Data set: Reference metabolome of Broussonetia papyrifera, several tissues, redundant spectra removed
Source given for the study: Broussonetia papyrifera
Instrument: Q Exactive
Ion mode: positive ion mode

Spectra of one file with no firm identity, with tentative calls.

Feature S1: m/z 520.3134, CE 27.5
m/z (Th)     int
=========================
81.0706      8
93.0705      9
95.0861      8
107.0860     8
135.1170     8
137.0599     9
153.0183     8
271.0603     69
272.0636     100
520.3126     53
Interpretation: Low-mass fragments fit 135.1170 C10H15+, 107.0860 C8H11+, 95.0861 C7H11+, 93.0705 C7H9+, 81.0706 C6H9+.

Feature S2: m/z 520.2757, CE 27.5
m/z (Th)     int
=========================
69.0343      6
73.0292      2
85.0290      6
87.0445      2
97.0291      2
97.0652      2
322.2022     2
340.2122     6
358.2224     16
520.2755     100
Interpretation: Best ion formula, uncertain: C24H42NO11+. Estimated probability 0.83.
Peak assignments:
- 69.0343 = C4H5O+
- 73.0292 = C3H5O2+
- 85.0290 = C4H5O2+
- 87.0445 = C4H7O2+
- 97.0291 = C5H5O2+
- 97.0652 = C6H9O+
- 322.2022 = C18H28NO4+
- 340.2122 = C18H30NO5+
- 358.2224 = C18H32NO6+
- 520.2755 = precursor

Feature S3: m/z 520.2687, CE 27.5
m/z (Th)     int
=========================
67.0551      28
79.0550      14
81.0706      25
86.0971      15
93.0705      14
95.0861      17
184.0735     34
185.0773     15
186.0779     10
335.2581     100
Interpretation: A weak lead: LPS 18:3, C24H42NO9P, [M+H]+. Estimated probability 0.51.
Peak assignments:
- 67.0551 = C5H7+
- 79.0550 = C6H7+
- 81.0706 = C6H9+
- 86.0971 = C5H12N+
- 93.0705 = C7H9+
- 95.0861 = C7H11+
- 184.0735 = C5H15NO4P+
- 335.2581 = C21H35O3+

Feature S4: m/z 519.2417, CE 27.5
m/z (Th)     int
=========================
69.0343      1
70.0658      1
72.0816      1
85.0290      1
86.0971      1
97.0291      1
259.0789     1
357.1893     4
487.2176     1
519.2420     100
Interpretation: Precursor loses CH4O to 487.2176, C6H10O5 to 357.1893. Low-mass fragments fit 97.0291 C5H5O2+, 86.0971 C5H12N+, 85.0290 C4H5O2+, 70.0658 C4H8N+.

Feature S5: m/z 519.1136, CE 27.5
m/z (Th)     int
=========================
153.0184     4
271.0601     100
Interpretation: [M+H]+ of C24H22O13; probably O=C(O)CC(=O)OCC1OC(Oc2cc(O)c3c(=O)cc(-c4ccc(O)cc4)oc3c2)C(O)C(O)C1O or a near isomer. Estimated probability 0.84.
Peak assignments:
- 153.0184 = C7H5O4+
- 271.0601 = C15H11O5+

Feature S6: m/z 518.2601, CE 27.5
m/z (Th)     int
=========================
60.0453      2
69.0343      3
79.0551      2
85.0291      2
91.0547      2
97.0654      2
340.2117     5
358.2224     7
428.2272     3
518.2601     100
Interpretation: Best ion formula, uncertain: C24H40NO11+. Estimated probability 0.57.
Peak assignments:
- 60.0453 = C2H6NO+
- 69.0343 = C4H5O+
- 79.0551 = C6H7+
- 85.0291 = C4H5O2+
- 91.0547 = C7H7+
- 97.0654 = C6H9O+
- 358.2224 = C18H32NO6+
- 518.2601 = precursor

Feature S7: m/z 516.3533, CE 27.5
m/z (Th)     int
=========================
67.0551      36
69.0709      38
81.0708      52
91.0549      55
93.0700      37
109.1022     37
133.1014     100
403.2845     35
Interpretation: Best ion formula, uncertain: C27H50NO8+. Estimated probability 0.85.
Peak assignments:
- 67.0551 = C5H7+
- 69.0709 = C5H9+
- 81.0708 = C6H9+
- 91.0549 = C7H7+
- 93.0700 = C7H9+
- 109.1022 = C8H13+
- 133.1014 = C10H13+
- 403.2845 = C25H39O4+

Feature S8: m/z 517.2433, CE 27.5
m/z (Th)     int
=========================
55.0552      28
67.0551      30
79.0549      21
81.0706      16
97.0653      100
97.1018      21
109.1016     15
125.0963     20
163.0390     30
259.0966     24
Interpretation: Best ion formula, uncertain: C28H37O9+. Estimated probability 0.83.
Peak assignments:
- 55.0552 = C4H7+
- 67.0551 = C5H7+
- 79.0549 = C6H7+
- 81.0706 = C6H9+
- 97.0653 = C6H9O+
- 97.1018 = C7H13+
- 109.1016 = C8H13+
- 125.0963 = C8H13O+
- 163.0390 = C9H7O3+
- 259.0966 = C15H15O4+

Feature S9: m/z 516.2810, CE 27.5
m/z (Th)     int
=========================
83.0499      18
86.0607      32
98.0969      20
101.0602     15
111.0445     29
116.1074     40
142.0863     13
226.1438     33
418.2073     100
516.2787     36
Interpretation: Best ion formula, uncertain: C25H42NO10+. Estimated probability 0.78.
Peak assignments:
- 83.0499 = C5H7O+
- 86.0607 = C4H8NO+
- 98.0969 = C6H12N+
- 101.0602 = C5H9O2+
- 111.0445 = C6H7O2+
- 116.1074 = C6H14NO+
- 142.0863 = C7H12NO2+
- 226.1438 = C12H20NO3+
- 418.2073 = C19H32NO9+ (loss of C6H10O)
- 516.2787 = precursor

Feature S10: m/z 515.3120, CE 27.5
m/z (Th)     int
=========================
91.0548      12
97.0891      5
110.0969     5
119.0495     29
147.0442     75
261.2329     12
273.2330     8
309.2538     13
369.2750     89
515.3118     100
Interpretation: C29H43N2O6+; most likely C29H42N2O6 as [M+H]+. No structure assigned. Estimated probability 0.83.
Peak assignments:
- 91.0548 = C7H7+
- 110.0969 = C7H12N+
- 119.0495 = C8H7O+
- 147.0442 = C9H7O2+
- 261.2329 = C17H29N2+
- 273.2330 = C18H29N2+
- 309.2538 = C18H33N2O2+
- 369.2750 = C20H37N2O4+
- 515.3118 = precursor

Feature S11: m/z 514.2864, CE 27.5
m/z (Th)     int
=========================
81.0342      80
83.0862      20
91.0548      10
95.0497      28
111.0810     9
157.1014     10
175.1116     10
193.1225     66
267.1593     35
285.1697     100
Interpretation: C22H44NO12+; most likely C22H40O12 as [M+NH4]+. No structure assigned. Estimated probability 0.96.
Peak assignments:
- 81.0342 = C5H5O+
- 83.0862 = C6H11+
- 91.0548 = C7H7+
- 95.0497 = C6H7O+
- 111.0810 = C7H11O+
- 157.1014 = C12H13+
- 175.1116 = C12H15O+
- 193.1225 = C12H17O2+
- 267.1593 = C15H23O4+

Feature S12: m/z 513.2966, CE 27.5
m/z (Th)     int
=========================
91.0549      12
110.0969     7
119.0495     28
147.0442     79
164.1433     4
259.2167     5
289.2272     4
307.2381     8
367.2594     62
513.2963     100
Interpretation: Best ion formula, uncertain: C29H41N2O6+. Estimated probability 0.83.
Peak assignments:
- 91.0549 = C7H7+
- 110.0969 = C7H12N+
- 119.0495 = C8H7O+
- 147.0442 = C9H7O2+
- 164.1433 = C11H18N+
- 259.2167 = C17H27N2+
- 307.2381 = C18H31N2O2+
- 367.2594 = C20H35N2O4+
- 513.2963 = precursor

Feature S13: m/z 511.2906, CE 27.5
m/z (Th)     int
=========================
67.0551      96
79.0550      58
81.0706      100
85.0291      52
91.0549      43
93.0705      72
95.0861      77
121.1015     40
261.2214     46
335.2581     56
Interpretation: Best ion formula, uncertain: C27H43O9+. Estimated probability 0.81.
Peak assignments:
- 67.0551 = C5H7+
- 79.0550 = C6H7+
- 81.0706 = C6H9+
- 85.0291 = C4H5O2+
- 91.0549 = C7H7+
- 93.0705 = C7H9+
- 95.0861 = C7H11+
- 121.1015 = C9H13+
- 261.2214 = C18H29O+
- 335.2581 = C21H35O3+

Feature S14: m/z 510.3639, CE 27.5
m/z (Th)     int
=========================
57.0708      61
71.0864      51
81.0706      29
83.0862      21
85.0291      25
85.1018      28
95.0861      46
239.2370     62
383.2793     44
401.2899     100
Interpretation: [M+NH4]+ of C25H48O9; a weak lead is CCCCCCCCCCCCCCCC(=O)OCC1OC(OCC(O)CO)C(O)C(O)C1O or something close to it. Estimated probability 0.51.
Peak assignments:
- 57.0708 = C4H9+
- 71.0864 = C5H11+
- 81.0706 = C6H9+
- 83.0862 = C6H11+
- 85.0291 = C4H5O2+
- 85.1018 = C6H13+
- 95.0861 = C7H11+
- 239.2370 = C16H31O+
- 383.2793 = C22H39O5+
- 401.2899 = C22H41O6+
Ranked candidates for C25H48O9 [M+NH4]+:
- CCCCCCCCCCCCCCCC(=O)OCC1OC(OCC(O)CO)C(O)C(O)C1O: 0.23
- something else: 0.77

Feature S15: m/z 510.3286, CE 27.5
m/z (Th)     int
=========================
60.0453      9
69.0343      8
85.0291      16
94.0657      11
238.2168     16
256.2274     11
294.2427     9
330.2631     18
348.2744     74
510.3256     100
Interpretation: Low-mass fragments fit 94.0657 C6H8N+, 85.0291 C4H5O2+.

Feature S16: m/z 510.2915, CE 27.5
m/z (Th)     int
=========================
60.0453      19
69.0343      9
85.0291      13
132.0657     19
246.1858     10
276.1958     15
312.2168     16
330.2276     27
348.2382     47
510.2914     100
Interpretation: C23H44NO11+; most likely C23H43NO11 as [M+H]+. No structure assigned. Estimated probability 0.73.
Peak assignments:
- 60.0453 = C2H6NO+
- 69.0343 = C4H5O+
- 85.0291 = C4H5O2+
- 132.0657 = C5H10NO3+
- 246.1858 = C16H24NO+
- 276.1958 = C17H26NO2+
- 330.2276 = C17H32NO5+
- 348.2382 = C17H34NO6+
- 510.2914 = precursor
Ranked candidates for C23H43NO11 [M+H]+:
- O=C(CCCCCCCC(O)C1NC(CO)C(O)C1O)CCCOC1OC(CO)C(O)C(O)C1O: 0.10
- C=CCCCCCCCCCNC(=O)C(O)C(O)C(OC1OC(CO)C(O)C(O)C1O)C(O)CO: 0.04
- something else: 0.86

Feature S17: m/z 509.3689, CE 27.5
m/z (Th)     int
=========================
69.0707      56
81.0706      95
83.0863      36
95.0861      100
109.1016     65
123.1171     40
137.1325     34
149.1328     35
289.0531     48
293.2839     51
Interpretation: Best ion formula, uncertain: C26H53O9+. Estimated probability 0.58.
Peak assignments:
- 69.0707 = C5H9+
- 81.0706 = C6H9+
- 83.0863 = C6H11+
- 95.0861 = C7H11+
- 109.1016 = C8H13+
- 123.1171 = C9H15+
- 137.1325 = C10H17+
- 149.1328 = C11H17+

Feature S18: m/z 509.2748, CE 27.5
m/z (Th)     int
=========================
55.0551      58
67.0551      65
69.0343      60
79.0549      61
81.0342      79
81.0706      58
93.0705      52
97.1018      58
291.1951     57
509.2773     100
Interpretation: Best ion formula, uncertain: C27H41O9+. Estimated probability 0.78.
Peak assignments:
- 55.0551 = C4H7+
- 67.0551 = C5H7+
- 69.0343 = C4H5O+
- 79.0549 = C6H7+
- 81.0342 = C5H5O+
- 81.0706 = C6H9+
- 93.0705 = C7H9+
- 97.1018 = C7H13+
- 509.2773 = precursor

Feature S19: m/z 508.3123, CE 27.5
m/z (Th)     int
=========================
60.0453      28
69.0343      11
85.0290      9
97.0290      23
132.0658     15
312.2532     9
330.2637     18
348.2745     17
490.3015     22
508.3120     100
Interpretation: Best ion formula, uncertain: C24H46NO10+. Estimated probability 0.81.
Peak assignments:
- 60.0453 = C2H6NO+
- 69.0343 = C4H5O+
- 85.0290 = C4H5O2+
- 97.0290 = C5H5O2+
- 132.0658 = C5H10NO3+
- 348.2745 = C18H38NO5+
- 490.3015 = C24H44NO9+ (loss of H2O)
- 508.3120 = precursor

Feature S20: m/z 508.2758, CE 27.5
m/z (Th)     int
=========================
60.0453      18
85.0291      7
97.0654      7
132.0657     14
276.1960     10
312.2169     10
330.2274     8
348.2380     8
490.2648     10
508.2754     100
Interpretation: Best ion formula, uncertain: C23H42NO11+. Estimated probability 0.57.
Peak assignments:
- 60.0453 = C2H6NO+
- 85.0291 = C4H5O2+
- 97.0654 = C6H9O+
- 132.0657 = C5H10NO3+
- 276.1960 = C17H26NO2+
- 490.2648 = C23H40NO10+ (loss of H2O)
- 508.2754 = precursor

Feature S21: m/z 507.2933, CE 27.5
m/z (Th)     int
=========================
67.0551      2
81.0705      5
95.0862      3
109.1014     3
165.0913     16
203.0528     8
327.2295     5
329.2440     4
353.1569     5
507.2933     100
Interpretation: Best ion formula, uncertain: C26H44NaO8+. Estimated probability 0.79.
Peak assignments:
- 67.0551 = C5H7+
- 81.0705 = C6H9+
- 95.0862 = C7H11+
- 109.1014 = C8H13+
- 165.0913 = C10H13O2+
- 203.0528 = C6H12NaO6+
- 327.2295 = C20H32NaO2+
- 507.2933 = precursor

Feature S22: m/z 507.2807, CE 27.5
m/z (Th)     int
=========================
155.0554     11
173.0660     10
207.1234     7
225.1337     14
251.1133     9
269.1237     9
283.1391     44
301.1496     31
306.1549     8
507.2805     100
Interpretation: No annotation.

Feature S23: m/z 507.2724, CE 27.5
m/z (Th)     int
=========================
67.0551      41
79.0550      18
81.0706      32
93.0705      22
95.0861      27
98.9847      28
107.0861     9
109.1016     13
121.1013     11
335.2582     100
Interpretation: Likely the lipid LPG 18:3 (C24H43O9P, [M+H]+). Estimated probability 0.89.
Peak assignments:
- 67.0551 = C5H7+
- 79.0550 = C6H7+
- 81.0706 = C6H9+
- 93.0705 = C7H9+
- 95.0861 = C7H11+
- 98.9847 = H4O4P+
- 107.0861 = C8H11+
- 109.1016 = C8H13+
- 121.1013 = C9H13+
- 335.2582 = C21H35O3+

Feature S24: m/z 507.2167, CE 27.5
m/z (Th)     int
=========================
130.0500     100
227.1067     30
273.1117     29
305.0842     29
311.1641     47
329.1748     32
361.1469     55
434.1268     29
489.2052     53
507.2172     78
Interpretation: Low-mass fragments fit 130.0500 C5H8NO3+.

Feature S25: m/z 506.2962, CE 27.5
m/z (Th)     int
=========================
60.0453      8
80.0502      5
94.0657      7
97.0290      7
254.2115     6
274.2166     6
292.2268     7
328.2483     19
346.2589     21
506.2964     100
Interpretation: C24H44NO10+; most likely C24H43NO10 as [M+H]+. No structure assigned. Estimated probability 0.83.
Peak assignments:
- 60.0453 = C2H6NO+
- 80.0502 = C5H6N+
- 94.0657 = C6H8N+
- 97.0290 = C5H5O2+
- 254.2115 = C15H28NO2+
- 274.2166 = C18H28NO+
- 328.2483 = C18H34NO4+
- 346.2589 = C18H36NO5+
- 506.2964 = precursor

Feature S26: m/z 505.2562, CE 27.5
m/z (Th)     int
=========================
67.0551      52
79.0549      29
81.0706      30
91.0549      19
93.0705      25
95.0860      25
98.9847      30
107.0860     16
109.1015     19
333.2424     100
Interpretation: The ion is C24H42O9P+. Estimated probability 0.99.
Peak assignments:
- 67.0551 = C5H7+
- 79.0549 = C6H7+
- 81.0706 = C6H9+
- 91.0549 = C7H7+
- 93.0705 = C7H9+
- 95.0860 = C7H11+
- 98.9847 = H4O4P+
- 107.0860 = C8H11+
- 109.1015 = C8H13+

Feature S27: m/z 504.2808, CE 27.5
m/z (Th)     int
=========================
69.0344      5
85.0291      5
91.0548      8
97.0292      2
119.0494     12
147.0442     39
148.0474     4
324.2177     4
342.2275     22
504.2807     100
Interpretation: Precursor loses C6H12O6 to 324.2177. Low-mass fragments fit 97.0292 C5H5O2+, 91.0548 C7H7+, 85.0291 C4H5O2+.

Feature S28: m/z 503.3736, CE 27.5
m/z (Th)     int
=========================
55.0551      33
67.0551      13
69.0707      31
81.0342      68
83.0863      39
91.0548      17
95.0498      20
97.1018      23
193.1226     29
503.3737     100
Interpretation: Best ion formula, uncertain: C31H51O5+. Estimated probability 0.90.
Peak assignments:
- 55.0551 = C4H7+
- 67.0551 = C5H7+
- 69.0707 = C5H9+
- 81.0342 = C5H5O+
- 83.0863 = C6H11+
- 91.0548 = C7H7+
- 95.0498 = C6H7O+
- 97.1018 = C7H13+
- 193.1226 = C12H17O2+
- 503.3737 = precursor

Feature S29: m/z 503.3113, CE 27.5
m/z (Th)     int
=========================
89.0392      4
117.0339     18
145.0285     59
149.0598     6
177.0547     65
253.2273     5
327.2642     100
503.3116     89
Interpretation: Best ion formula, uncertain: C28H43N2O6+. Estimated probability 0.79.
Peak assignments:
- 89.0392 = C7H5+
- 117.0339 = C8H5O+
- 145.0285 = C9H5O2+
- 149.0598 = C9H9O2+
- 177.0547 = C10H9O3+
- 253.2273 = C15H29N2O+
- 327.2642 = C18H35N2O3+
- 503.3116 = precursor

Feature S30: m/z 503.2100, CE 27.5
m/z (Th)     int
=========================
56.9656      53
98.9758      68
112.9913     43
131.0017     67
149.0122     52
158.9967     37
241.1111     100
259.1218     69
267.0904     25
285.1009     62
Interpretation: No annotation.
